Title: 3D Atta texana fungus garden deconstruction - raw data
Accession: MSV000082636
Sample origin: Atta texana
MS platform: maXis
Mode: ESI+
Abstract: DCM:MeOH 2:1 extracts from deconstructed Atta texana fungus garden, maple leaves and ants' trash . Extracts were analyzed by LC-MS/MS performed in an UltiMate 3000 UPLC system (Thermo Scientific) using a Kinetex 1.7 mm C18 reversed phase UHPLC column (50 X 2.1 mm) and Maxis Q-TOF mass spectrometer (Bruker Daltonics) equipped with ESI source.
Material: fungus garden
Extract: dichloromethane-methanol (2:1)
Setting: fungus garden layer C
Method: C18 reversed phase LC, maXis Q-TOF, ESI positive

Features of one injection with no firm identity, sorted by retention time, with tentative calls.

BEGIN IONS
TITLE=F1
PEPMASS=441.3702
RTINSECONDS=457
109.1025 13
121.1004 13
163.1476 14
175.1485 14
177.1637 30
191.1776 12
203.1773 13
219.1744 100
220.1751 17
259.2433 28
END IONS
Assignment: C30H49O2+; most likely C30H48O2 as [M+H]+. No structure assigned. A better scan would help confirm this. Estimated probability 0.79.
Candidates for C30H48O2 [M+H]+, with the chance of each: 0.16 Soyaspongenol C, CC1(C)C=CC2(C)CCC3(C)C(=CCC4C5(C)CCC(O)C(C)(CO)C5CCC43C)C2C1 | 0.04 CC1(C)CCC2(C)CCC3(C)C(=CC=C4C5(C)CC(O)C(O)C(C)(C)C5CCC43C)C2C1 | 0.80 something else
Peak formulas, by exact mass: 121.1004: C9H13+ | 163.1476: C12H19+ | 175.1485: C13H19+ | 177.1637: C13H21+ | 219.1744: C15H23O+

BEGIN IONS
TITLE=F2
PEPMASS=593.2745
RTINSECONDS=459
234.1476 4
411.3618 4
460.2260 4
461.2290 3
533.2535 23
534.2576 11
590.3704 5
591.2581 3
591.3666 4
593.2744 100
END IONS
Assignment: Losses from the precursor: C2H4O2 to 533.2535.

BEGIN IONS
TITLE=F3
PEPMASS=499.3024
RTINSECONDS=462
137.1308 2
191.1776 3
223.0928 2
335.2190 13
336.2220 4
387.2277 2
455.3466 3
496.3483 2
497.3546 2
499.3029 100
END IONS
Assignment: Best ion formula, uncertain: C28H44NaO6+. Estimated probability 0.82.
Peak formulas, by exact mass: 223.0928: C10H16NaO4+ | 335.2190: C18H32NaO4+ | 499.3029: C28H44NaO6+ precursor

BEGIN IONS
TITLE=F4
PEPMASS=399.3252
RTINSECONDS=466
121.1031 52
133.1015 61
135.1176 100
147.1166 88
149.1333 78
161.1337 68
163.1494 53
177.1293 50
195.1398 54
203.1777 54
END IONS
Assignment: Composition C27H43O2+; not identified further. A better scan would help confirm this. Estimated probability 0.97.
Candidates for C27H44O3 [M+H-H2O]+, with the chance of each: 0.17 3-Epicabraleahydroxylactone, CC1(C2CCC3(C)C2CCC2C4(C)CCC(O)C(C)(C)C4CCC23C)CCC(=O)O1 | 0.83 something else
Peak formulas, by exact mass: 133.1015: C10H13+ | 135.1176: C10H15+ | 147.1166: C11H15+ | 149.1333: C11H17+

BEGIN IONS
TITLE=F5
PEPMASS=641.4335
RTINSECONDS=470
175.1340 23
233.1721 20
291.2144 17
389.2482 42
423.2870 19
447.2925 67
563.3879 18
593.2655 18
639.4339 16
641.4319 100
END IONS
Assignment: Losses from the precursor: C6H6 to 563.3879.

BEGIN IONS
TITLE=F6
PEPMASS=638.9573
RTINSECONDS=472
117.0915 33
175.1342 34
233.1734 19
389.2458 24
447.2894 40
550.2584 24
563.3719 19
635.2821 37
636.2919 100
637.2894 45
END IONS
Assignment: Small ions: 117.0915 C6H13O2+.

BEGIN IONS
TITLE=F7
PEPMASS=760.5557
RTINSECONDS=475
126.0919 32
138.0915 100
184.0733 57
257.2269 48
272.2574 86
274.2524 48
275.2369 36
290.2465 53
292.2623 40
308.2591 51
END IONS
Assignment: Small ions: 138.0915 C8H12NO+, 126.0919 C7H12NO+.

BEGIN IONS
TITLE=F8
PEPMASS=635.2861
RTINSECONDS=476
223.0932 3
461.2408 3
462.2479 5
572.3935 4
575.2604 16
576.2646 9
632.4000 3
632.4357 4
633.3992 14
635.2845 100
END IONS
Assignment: Not annotated.

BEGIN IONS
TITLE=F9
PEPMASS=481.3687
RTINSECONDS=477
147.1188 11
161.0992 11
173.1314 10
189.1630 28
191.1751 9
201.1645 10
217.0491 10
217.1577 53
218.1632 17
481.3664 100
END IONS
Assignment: Best ion formula, uncertain: C32H49O3+. A better scan would help confirm this.

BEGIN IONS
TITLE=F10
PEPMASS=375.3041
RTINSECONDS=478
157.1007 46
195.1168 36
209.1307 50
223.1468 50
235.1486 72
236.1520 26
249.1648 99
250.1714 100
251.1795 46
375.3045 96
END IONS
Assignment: Best ion formula, uncertain: C28H39+. This ion alone may not settle the call. Estimated probability 0.75.
Peak formulas, by exact mass: 157.1007: C12H13+ | 195.1168: C15H15+ | 223.1468: C17H19+ | 235.1486: C18H19+ | 249.1648: C19H21+ | 250.1714: C19H22+• | 251.1795: C19H23+ | 375.3045: C28H39+ precursor

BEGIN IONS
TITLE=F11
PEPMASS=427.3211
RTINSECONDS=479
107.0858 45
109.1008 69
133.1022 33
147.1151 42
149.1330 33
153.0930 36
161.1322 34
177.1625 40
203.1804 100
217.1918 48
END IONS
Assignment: Composition C28H43O3+; not identified further. A better scan would help confirm this.

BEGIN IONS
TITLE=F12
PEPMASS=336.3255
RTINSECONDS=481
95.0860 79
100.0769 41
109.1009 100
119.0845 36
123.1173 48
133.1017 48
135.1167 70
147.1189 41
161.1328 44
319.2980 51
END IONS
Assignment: Tentatively the lipid FA 22:2 amide (C22H41NO, [M+H]+). Estimated probability 0.73.
Peak formulas, by exact mass: 95.0860: C7H11+ | 109.1009: C8H13+ | 119.0845: C9H11+ | 123.1173: C9H15+ | 133.1017: C10H13+ | 135.1167: C10H15+ | 161.1328: C12H17+ | 319.2980: C22H39O+

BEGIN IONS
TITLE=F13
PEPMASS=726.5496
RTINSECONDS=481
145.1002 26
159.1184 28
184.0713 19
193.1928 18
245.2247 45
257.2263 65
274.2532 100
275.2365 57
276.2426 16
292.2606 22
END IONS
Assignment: C41H76NO9+; most likely C41H75NO9 as [M+H]+. No structure assigned. Class: Sphingolipids. Estimated probability 0.89.
Peak formulas, by exact mass: 145.1002: C11H13+ | 257.2263: C19H29+ | 274.2532: C19H32N+ | 275.2365: C19H31O+

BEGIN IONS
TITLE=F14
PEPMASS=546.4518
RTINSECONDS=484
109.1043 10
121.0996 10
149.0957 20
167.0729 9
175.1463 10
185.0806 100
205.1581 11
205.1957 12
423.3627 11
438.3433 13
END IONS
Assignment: Best ion formula, uncertain: C34H60NO4+. Estimated probability 0.84.
Peak formulas, by exact mass: 149.0957: C10H13O+ | 185.0806: C9H13O4+ | 205.1581: C14H21O+ | 205.1957: C15H25+

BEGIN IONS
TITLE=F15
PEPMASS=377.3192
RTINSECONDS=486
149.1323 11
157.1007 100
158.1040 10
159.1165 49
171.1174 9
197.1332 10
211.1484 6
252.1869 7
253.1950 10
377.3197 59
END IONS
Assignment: Best ion formula, uncertain: C28H41+. Estimated probability 0.75.
Peak formulas, by exact mass: 149.1323: C11H17+ | 157.1007: C12H13+ | 159.1165: C12H15+ | 171.1174: C13H15+ | 197.1332: C15H17+ | 211.1484: C16H19+ | 253.1950: C19H25+ | 377.3197: C28H41+ precursor
